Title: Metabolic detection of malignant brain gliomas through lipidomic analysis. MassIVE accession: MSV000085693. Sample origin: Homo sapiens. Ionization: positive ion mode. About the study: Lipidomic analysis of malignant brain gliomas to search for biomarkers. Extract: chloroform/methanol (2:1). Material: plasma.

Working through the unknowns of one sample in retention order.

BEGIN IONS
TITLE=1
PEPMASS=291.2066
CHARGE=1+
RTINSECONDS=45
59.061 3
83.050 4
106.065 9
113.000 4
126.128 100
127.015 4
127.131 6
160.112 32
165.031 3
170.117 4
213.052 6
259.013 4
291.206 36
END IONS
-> Likely formula C17H26N2O2 ([M+H]+, ion C17H27N2O2+). (p = 0.79).
Peak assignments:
  291.206 = C17H27N2O2+ precursor
  160.112 = C11H14N+
  126.128 = C8H16N+
  106.065 = C7H8N+

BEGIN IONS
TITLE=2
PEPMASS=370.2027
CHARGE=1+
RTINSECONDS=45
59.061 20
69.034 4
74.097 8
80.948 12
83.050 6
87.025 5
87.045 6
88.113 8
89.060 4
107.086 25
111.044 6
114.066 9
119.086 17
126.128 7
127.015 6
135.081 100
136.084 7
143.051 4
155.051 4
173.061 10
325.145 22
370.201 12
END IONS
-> Best ion formula, uncertain: C22H28NO4+. (p = 0.72).
Peak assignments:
  370.201 = C22H28NO4+ precursor
  325.145 = C20H21O4+ (C2H7N lost)
  173.061 = C11H9O2+
  135.081 = C9H11O+
  126.128 = C8H16N+
  119.086 = C9H11+
  111.044 = C6H7O2+
  107.086 = C8H11+
  88.113 = C5H14N+
  87.045 = C4H7O2+
  83.050 = C5H7O+
  74.097 = C4H12N+
  69.034 = C4H5O+

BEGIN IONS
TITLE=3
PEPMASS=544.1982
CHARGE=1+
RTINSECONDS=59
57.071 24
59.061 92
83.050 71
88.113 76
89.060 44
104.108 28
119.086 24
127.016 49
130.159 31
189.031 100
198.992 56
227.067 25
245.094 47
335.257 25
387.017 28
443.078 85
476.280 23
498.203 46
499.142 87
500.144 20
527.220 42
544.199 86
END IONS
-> Neutral losses: C2H7N to 499.142. By mass alone: 130.159 C8H20N+, 119.086 C9H11+, 104.108 C5H14NO+, 89.060 C4H9O2+, 88.113 C5H14N+, 59.061 C2H7N2+, 57.071 C4H9+. Possible markers: 104.108 (choline), 89.060 (polyethylene glycol unit). No formula scored well. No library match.

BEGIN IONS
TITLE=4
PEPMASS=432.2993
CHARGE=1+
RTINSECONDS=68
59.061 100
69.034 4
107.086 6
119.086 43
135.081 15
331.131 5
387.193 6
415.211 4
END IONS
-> By mass alone: 119.086 C9H11+, 107.086 C8H11+, 59.061 C2H7N2+. No formula scored well. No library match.

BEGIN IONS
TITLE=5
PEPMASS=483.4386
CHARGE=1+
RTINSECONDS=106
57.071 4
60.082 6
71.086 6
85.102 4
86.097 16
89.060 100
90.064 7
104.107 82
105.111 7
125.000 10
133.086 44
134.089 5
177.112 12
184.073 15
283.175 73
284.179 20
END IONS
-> By mass alone: 104.107 C5H14NO+, 89.060 C4H9O2+, 86.097 C5H12N+, 71.086 C5H11+, 60.082 C3H10N+. Possible markers: 104.107 (choline), 89.060 (polyethylene glycol unit). No formula scored well. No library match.

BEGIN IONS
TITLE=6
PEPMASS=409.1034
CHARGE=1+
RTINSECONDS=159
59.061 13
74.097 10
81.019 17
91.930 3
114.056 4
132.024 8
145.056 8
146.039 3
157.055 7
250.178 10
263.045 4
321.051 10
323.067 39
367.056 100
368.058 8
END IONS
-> Neutral losses: C3H6 to 367.056. By mass alone: 74.097 C4H12N+, 59.061 C2H7N2+. No formula scored well. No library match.

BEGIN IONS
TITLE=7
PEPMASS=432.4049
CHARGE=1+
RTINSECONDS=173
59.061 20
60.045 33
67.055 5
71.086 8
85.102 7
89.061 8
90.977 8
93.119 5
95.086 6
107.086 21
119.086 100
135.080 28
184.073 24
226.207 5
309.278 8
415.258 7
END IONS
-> Candidate ion formulas, none certain: C25H54NO4+ (72% of fragment height). Assuming C25H54NO4+: fragment formulas: 135.080 C9H11O+, 119.086 C9H11+, 107.086 C8H11+, 95.086 C7H11+, 85.102 C6H13+, 71.086 C5H11+, 67.055 C5H7+. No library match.

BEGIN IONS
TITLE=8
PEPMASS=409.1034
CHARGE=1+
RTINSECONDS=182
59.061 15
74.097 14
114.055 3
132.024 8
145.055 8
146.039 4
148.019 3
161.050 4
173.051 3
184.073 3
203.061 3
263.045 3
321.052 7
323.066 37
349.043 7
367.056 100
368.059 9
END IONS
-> Neutral losses: C3H6 to 367.056. By mass alone: 74.097 C4H12N+, 59.061 C2H7N2+. No formula scored well. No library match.

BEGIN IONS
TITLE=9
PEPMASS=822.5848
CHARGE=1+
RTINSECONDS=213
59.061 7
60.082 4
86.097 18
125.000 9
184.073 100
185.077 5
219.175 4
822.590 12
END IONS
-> By mass alone: 86.097 C5H12N+, 59.061 C2H7N2+. No formula scored well. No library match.

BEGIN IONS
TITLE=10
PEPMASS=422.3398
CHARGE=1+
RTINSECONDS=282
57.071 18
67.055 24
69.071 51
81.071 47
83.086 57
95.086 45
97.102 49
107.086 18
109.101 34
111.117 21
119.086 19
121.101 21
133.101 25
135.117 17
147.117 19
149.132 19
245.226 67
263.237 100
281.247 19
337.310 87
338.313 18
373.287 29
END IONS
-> By mass alone: 147.117 C11H15+, 135.117 C10H15+, 133.101 C10H13+, 121.101 C9H13+, 119.086 C9H11+, 111.117 C8H15+, 109.101 C8H13+, 107.086 C8H11+, 97.102 C7H13+, 95.086 C7H11+, 83.086 C6H11+, 81.071 C6H9+, 69.071 C5H9+, 67.055 C5H7+, 57.071 C4H9+. No formula scored well. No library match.

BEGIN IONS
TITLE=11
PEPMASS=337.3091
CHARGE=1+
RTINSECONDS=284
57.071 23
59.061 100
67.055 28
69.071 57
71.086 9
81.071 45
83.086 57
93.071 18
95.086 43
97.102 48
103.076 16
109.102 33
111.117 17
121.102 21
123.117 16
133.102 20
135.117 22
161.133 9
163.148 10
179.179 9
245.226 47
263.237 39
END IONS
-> The ion is C22H41O2+. (p = 1.00).
Peak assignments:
  263.237 = C18H31O+ (C4H10O lost)
  179.179 = C13H23+
  163.148 = C12H19+
  161.133 = C12H17+
  135.117 = C10H15+
  133.102 = C10H13+
  123.117 = C9H15+
  121.102 = C9H13+
  111.117 = C8H15+
  109.102 = C8H13+
  103.076 = C5H11O2+
  97.102 = C7H13+
  95.086 = C7H11+
  93.071 = C7H9+
  83.086 = C6H11+
  81.071 = C6H9+
  71.086 = C5H11+
  69.071 = C5H9+
  67.055 = C5H7+
  57.071 = C4H9+

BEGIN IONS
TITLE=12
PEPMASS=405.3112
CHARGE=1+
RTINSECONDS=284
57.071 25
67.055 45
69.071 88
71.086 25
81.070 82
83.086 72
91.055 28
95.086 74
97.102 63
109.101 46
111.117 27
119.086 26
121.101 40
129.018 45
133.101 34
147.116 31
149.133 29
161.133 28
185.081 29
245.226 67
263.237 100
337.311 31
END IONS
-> Candidate ion formulas, none certain: C24H41N2O3+ (91% of fragment height). Top candidate: [M+H]+ of C24H40N2O3. Assuming C24H41N2O3+: fragments: 337.311 C22H41O2+, 263.237 C18H31O+, 245.226 C18H29+, 161.133 C12H17+, 149.133 C11H17+, 147.116 C11H15+, 133.101 C10H13+, 121.101 C9H13+, 119.086 C9H11+, 111.117 C8H15+, 109.101 C8H13+, 97.102 C7H13+, 95.086 C7H11+, 91.055 C7H7+, 83.086 C6H11+, 81.070 C6H9+, 71.086 C5H11+, 69.071 C5H9+, 67.055 C5H7+, 57.071 C4H9+. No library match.

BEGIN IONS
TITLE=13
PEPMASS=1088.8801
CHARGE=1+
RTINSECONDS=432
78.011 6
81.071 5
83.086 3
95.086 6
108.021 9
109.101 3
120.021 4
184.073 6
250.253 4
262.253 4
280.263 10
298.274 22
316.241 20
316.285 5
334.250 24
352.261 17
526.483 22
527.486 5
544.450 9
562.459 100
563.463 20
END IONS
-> By mass alone: 95.086 C7H11+, 81.071 C6H9+. No formula scored well. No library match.

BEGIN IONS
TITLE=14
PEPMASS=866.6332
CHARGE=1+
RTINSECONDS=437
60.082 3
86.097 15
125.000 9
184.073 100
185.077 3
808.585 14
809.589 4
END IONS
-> Best ion formula, uncertain: C49H89NO9P+. This ion alone may not settle the call. (p = 0.52).
Peak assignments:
  808.585 = C46H83NO8P+ (C3H6O lost)
  184.073 = C5H15NO4P+
  125.000 = C2H6O4P+
  86.097 = C5H12N+

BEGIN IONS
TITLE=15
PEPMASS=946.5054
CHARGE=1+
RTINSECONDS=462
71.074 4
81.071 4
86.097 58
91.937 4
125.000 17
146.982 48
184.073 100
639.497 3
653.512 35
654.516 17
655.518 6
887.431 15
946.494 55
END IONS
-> Neutral losses: C3H9N to 887.431. By mass alone: 86.097 C5H12N+. No formula scored well. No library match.

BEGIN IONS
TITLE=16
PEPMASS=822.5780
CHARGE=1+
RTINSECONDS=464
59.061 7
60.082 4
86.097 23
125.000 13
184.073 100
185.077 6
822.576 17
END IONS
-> By mass alone: 86.097 C5H12N+, 59.061 C2H7N2+. No formula scored well. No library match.

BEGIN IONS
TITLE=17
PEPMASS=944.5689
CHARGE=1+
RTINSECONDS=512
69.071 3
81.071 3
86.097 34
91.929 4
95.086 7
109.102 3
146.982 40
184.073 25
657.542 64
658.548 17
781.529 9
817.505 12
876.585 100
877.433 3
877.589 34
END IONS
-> By mass alone: 95.086 C7H11+, 86.097 C5H12N+. No formula scored well. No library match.

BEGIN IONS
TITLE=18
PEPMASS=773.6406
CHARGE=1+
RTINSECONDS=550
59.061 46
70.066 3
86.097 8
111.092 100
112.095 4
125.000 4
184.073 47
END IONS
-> By mass alone: 111.092 C6H11N2+, 86.097 C5H12N+, 59.061 C2H7N2+. No formula scored well. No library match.

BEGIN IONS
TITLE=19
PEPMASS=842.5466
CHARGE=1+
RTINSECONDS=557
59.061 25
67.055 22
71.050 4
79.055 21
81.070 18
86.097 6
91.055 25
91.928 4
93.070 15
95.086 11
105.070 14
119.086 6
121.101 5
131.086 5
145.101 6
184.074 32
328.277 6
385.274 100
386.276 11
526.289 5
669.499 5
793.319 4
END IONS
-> By mass alone: 145.101 C11H13+, 119.086 C9H11+, 105.070 C8H9+, 95.086 C7H11+, 93.070 C7H9+, 91.055 C7H7+, 86.097 C5H12N+, 81.070 C6H9+, 79.055 C6H7+, 67.055 C5H7+, 59.061 C2H7N2+. Possible markers: 91.055 (benzyl or tropylium). No formula scored well. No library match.

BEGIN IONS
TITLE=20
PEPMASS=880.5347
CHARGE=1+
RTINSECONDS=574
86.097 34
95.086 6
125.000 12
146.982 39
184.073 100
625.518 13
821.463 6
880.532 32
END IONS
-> By mass alone: 95.086 C7H11+, 86.097 C5H12N+. No formula scored well. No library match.

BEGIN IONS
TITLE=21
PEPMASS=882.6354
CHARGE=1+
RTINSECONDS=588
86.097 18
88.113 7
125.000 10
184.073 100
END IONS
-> By mass alone: 88.113 C5H14N+, 86.097 C5H12N+. No formula scored well. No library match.

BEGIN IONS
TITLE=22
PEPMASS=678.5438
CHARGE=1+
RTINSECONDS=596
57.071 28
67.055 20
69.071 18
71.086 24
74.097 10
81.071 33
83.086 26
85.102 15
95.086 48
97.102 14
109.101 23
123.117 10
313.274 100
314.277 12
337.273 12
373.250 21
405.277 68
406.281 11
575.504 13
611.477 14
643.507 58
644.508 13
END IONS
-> Neutral losses: H2O + NH3 to 643.507. By mass alone: 123.117 C9H15+, 109.101 C8H13+, 97.102 C7H13+, 95.086 C7H11+, 85.102 C6H13+, 83.086 C6H11+, 81.071 C6H9+, 74.097 C4H12N+, 71.086 C5H11+, 69.071 C5H9+, 67.055 C5H7+, 57.071 C4H9+. No formula scored well. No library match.
